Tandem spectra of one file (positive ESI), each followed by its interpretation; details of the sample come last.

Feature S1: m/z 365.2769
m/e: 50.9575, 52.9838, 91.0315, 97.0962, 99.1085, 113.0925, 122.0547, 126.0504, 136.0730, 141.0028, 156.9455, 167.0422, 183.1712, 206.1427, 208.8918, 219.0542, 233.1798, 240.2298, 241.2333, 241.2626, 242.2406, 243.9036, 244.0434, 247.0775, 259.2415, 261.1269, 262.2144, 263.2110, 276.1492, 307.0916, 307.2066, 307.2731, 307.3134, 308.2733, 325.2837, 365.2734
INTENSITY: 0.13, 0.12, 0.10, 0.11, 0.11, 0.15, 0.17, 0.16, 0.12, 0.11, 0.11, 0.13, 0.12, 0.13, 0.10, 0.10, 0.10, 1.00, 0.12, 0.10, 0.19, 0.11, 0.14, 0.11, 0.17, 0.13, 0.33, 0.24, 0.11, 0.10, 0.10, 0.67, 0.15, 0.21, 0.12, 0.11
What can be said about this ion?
Tentative composition C19H38N2NaO3+. It comes off at 322 s.

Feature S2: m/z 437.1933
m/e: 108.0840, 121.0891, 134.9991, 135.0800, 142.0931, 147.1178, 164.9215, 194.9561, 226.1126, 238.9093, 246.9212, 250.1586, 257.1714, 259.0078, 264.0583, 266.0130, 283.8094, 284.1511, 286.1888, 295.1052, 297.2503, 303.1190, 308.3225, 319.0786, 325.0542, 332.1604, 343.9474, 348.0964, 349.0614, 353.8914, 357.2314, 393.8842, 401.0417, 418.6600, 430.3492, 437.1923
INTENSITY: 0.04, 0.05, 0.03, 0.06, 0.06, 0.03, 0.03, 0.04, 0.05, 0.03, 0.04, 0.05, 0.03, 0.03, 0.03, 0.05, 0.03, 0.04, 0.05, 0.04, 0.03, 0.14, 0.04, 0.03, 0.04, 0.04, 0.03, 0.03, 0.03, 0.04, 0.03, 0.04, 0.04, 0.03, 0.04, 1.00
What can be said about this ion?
Tentative composition C24H30NaO6+. It comes off at 355 s.

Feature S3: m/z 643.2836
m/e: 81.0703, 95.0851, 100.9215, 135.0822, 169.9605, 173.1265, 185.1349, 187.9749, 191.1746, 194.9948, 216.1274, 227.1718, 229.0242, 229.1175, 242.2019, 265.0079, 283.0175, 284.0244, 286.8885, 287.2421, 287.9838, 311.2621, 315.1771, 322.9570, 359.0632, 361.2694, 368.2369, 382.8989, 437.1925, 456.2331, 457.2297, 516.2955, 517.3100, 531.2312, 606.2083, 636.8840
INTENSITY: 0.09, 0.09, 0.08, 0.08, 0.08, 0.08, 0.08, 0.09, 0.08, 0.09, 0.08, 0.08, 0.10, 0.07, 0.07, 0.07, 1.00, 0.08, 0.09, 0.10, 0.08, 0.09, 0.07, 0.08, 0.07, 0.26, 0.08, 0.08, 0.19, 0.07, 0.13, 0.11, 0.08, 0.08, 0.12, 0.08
ion: C6H9+, C7H11+, -, -, -, -, -, -, -, -, -, -, C7H11NaO5P+, -, -, C6H11NaO8P+, C6H13NaO9P+, -, -, -, -, -, C14H28NaO6+, -, -, C21H38NaO3+, -, -, -, -, -, -, C28H46NaO7+, C23H41NaO10P+, -, -
What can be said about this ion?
Likely the lipid LPI 20:4 (C29H49O12P, [M+Na]+). Estimated probability 0.74. It comes off at 375 s.

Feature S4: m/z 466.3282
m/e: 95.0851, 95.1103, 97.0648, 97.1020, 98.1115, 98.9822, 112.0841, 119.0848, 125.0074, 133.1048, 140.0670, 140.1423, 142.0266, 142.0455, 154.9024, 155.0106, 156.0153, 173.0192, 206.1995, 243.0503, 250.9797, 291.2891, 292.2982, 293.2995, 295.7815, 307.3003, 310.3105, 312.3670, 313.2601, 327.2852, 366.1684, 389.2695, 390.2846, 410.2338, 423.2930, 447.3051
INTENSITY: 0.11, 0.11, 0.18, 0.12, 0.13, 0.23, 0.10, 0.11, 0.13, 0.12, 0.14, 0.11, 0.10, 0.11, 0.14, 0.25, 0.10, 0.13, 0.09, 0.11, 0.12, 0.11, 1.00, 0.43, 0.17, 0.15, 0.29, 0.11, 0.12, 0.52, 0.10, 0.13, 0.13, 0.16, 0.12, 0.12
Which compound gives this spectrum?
Ion formula C23H49NO6P+; adduct and structure open. This scan alone may not settle the call. It comes off at 418 s.

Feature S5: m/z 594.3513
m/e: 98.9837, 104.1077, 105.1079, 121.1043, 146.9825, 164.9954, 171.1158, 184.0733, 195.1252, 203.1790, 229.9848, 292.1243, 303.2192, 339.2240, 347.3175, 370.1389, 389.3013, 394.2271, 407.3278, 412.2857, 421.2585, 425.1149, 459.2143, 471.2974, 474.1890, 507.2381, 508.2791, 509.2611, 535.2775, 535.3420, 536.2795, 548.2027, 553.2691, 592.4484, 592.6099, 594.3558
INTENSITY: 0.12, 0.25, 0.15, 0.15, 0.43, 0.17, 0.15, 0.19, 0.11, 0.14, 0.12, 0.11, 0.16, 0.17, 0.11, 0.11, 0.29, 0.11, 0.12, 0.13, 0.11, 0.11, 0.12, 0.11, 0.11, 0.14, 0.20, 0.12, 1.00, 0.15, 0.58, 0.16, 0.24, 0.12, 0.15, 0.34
ion: -, C5H14NO+, -, -, C2H5NaO4P+, -, C13H15+, -, C11H17NO2+•, C15H23+, C7H5NO6P+, -, -, -, -, -, C23H42NaO3+, -, -, -, -, -, -, -, -, -, -, C25H43NaO7P+, C27H45NaO7P+, -, -, -, -, -, -, C30H54NNaO7P+ precursor
Annotation?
A weak lead: LPC 22:4, C30H54NO7P, [M+Na]+. Estimated probability 0.64. It comes off at 420 s.

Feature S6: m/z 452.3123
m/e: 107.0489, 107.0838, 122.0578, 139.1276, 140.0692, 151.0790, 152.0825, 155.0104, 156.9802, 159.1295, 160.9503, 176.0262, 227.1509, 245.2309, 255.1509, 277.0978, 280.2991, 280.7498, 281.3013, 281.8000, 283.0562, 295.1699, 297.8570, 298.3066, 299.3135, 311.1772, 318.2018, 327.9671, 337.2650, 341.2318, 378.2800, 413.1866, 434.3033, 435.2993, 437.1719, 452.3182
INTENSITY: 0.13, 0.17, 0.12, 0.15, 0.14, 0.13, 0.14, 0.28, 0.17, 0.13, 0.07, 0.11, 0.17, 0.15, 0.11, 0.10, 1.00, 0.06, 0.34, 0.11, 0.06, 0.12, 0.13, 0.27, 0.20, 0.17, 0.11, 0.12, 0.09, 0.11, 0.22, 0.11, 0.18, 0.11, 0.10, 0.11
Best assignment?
Tentative composition C22H47NO6P+. It comes off at 425 s.

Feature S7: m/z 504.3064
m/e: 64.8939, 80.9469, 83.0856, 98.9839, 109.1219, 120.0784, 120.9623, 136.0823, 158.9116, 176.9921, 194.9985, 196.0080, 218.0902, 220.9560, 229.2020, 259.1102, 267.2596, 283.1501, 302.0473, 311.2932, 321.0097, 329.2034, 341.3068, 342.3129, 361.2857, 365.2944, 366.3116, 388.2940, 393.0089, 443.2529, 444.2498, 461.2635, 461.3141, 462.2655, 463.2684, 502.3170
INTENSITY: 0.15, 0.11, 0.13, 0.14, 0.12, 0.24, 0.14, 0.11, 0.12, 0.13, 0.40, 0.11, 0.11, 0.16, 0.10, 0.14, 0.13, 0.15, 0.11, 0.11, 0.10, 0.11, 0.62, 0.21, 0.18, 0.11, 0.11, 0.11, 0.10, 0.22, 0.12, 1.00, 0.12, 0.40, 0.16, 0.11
ion: -, -, C6H11+, -, -, C6H11NNa+, -, -, -, C3H7NaO5P+, -, -, C7H18NNaO3P+, -, -, -, -, -, -, C20H39O2+, -, -, C21H41O3+, -, C20H42O3P+, -, C19H45NO3P+, C19H44NNaO3P+, -, C21H41NaO6P+, C20H40NNaO6P+, C21H43NaO7P+, -, -, -, -
Annotation?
Likely the lipid LPE 18:0 (C23H48NO7P, [M+Na]+). Estimated probability 0.81. It comes off at 438 s.

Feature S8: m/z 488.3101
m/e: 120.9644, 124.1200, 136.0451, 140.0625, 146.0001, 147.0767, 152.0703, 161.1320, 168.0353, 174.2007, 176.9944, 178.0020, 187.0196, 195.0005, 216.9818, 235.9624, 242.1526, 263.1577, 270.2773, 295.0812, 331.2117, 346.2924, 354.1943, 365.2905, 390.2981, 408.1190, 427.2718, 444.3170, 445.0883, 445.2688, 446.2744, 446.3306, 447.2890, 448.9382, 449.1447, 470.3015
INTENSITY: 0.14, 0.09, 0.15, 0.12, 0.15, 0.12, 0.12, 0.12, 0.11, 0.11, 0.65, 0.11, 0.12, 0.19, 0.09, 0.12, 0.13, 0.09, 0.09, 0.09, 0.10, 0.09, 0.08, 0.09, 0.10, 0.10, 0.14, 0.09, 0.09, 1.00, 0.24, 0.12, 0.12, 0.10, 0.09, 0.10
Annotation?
A weak lead: LPE O-18:1, C23H48NO6P, [M+Na]+. It comes off at 451 s.

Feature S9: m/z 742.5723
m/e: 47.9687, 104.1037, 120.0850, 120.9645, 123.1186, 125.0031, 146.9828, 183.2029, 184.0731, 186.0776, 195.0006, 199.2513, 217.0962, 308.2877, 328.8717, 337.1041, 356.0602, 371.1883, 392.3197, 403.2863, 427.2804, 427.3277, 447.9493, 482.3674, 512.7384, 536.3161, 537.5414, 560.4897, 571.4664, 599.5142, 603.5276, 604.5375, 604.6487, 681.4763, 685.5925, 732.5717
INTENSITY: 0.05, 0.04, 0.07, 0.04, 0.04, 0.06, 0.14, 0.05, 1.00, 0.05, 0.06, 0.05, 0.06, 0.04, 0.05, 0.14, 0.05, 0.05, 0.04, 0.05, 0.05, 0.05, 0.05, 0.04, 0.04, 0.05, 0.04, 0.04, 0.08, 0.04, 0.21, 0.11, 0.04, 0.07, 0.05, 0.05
ion: -, -, -, -, -, -, -, -, C5H15NO4P+, -, -, -, -, -, -, -, -, -, -, -, C20H44O7P+, -, -, -, -, -, C39H69+, -, -, C36H72O4P+, -, -, -, -, -, -
What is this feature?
Likely the lipid PC O-34:3 (C42H80NO7P, [M+H]+). Estimated probability 0.81. It comes off at 486 s.

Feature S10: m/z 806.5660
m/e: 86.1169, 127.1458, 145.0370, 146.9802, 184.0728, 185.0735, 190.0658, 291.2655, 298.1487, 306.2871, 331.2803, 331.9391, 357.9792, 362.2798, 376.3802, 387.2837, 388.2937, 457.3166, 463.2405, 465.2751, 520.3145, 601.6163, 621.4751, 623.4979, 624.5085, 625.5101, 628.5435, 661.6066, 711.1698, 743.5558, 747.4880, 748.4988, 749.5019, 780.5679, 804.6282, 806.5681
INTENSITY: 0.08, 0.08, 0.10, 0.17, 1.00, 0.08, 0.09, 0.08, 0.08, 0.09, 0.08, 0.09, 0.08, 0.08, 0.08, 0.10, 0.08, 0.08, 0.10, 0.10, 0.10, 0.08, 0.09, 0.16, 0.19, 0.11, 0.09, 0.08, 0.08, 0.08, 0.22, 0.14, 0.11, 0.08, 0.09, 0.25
ion: -, -, -, -, C5H15NO4P+, -, C14H8N+, -, -, -, -, -, -, C19H41NO3P+, -, -, -, -, -, C26H42O5P+, -, -, -, -, -, -, -, -, -, -, -, C43H73O8P+•, C42H72NO8P+•, -, -, C46H81NO8P+ precursor
Annotation?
Likely the lipid PC 38:6 (C46H80NO8P, [M+H]+). Estimated probability 0.74. It comes off at 490 s.

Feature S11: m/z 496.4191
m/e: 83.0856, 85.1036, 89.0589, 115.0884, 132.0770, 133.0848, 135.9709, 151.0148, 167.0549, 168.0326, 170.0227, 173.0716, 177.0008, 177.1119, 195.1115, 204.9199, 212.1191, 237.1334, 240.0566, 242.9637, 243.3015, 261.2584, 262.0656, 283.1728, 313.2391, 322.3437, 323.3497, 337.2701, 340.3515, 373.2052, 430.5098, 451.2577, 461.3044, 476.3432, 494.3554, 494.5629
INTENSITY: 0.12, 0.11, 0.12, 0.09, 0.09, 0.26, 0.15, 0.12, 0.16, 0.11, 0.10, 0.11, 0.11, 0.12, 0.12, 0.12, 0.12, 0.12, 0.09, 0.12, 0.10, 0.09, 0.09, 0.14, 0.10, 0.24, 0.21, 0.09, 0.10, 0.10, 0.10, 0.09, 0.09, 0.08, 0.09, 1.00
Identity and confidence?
Tentative composition C26H58NO7+. The call may need more than this one scan. Some main peaks are unassigned, so the spectrum may be mixed. It comes off at 500 s.

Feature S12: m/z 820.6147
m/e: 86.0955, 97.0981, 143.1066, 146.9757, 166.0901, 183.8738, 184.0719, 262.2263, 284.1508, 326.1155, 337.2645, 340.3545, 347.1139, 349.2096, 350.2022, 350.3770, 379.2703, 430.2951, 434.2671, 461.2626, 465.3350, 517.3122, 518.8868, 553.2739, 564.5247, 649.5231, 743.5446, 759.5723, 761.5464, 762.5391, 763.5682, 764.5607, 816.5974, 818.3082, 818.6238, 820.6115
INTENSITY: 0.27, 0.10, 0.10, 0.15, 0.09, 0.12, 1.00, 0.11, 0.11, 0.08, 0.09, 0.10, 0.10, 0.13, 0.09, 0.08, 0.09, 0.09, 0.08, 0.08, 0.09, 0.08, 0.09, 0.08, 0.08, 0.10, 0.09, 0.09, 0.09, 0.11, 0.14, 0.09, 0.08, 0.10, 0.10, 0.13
ion: C5H12N+, -, C8H15O2+, -, -, -, C5H15NO4P+, -, -, -, -, -, -, -, -, C24H48N+, -, -, -, -, C24H50O6P+, -, -, -, -, -, -, C46H80O6P+, C45H78O7P+, C44H77NO7P+, C45H80O7P+, C44H79NO7P+, -, -, -, C48H87NO7P+ precursor
Identity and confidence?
A weak lead: PC O-40:6, C48H86NO7P, [M+H]+. This scan alone may not settle the call. Estimated probability 0.57. It comes off at 509 s.

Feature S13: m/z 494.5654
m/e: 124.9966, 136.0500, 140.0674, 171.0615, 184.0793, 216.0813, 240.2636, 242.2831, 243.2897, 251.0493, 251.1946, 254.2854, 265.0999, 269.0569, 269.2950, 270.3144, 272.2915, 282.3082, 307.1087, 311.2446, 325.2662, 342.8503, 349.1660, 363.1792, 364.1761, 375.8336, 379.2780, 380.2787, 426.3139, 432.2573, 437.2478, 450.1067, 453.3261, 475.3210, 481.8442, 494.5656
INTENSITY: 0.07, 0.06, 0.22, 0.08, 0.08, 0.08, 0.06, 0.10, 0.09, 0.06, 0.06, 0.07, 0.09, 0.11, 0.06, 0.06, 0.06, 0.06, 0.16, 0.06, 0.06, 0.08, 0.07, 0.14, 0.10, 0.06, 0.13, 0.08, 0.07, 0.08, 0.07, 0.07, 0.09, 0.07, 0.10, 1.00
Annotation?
Tentative composition C34H72N+. It comes off at 515 s.

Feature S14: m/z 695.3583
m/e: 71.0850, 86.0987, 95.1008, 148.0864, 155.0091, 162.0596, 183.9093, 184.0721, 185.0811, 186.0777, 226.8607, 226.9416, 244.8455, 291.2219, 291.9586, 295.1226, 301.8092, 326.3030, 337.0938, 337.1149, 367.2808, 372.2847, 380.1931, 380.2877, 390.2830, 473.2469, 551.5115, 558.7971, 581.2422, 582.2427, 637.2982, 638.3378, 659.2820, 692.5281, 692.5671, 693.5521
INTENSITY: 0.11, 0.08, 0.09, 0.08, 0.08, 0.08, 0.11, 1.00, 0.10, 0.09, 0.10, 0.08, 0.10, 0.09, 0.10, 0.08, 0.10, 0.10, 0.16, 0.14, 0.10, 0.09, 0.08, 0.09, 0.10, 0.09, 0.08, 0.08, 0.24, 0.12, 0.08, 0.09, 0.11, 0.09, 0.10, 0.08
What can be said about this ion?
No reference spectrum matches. No formula scored well. By mass alone: 148.0864 C8H10N3+, 71.0850 C5H11+. It comes off at 518 s.

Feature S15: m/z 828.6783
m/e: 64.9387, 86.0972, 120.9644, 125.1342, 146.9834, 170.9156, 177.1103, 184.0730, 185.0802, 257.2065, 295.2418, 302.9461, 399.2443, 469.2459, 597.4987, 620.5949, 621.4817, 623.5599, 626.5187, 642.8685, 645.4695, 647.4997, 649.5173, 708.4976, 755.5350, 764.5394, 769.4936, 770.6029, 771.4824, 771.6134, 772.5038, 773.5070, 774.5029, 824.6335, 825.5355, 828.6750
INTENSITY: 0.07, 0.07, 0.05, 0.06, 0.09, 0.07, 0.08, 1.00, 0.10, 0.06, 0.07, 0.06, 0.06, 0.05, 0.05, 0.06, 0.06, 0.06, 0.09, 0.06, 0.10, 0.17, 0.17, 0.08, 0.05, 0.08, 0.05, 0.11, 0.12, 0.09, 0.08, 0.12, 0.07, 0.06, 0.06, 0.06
ion: -, C5H12N+, -, -, C4H4O4P+, -, -, C5H15NO4P+, C9H13O4+, -, C22H31+, -, -, -, C36H70O4P+, C40H78NO3+, C34H70O7P+, -, -, -, -, C36H72O7P+, C36H74O7P+, -, -, -, -, C44H85NO7P+, -, -, -, -, -, -, -, C48H95NO7P+ precursor
Annotation?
Tentative composition C48H95NO7P+. This scan alone may not settle the call. Estimated probability 0.72. It comes off at 539 s.

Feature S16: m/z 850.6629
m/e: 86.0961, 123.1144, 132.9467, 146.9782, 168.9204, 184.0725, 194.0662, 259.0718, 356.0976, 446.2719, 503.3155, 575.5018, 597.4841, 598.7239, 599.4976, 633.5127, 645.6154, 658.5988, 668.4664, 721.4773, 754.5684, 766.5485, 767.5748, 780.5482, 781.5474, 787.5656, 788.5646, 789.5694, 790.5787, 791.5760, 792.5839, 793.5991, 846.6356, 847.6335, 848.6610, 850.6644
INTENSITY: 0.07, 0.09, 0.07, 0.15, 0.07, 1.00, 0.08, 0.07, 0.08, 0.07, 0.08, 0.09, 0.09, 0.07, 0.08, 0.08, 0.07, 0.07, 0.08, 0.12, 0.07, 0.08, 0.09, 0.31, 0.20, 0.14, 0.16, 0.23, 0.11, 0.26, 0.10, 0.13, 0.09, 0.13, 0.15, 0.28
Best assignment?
Tentative composition C50H93NO7P+. This scan alone may not settle the call. It comes off at 543 s.

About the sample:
Species: Homo sapiens
Acquired on: maXis
Method: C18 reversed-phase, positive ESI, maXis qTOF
Material: sputum
Dataset: Cross Sectional CF Sputum Samples
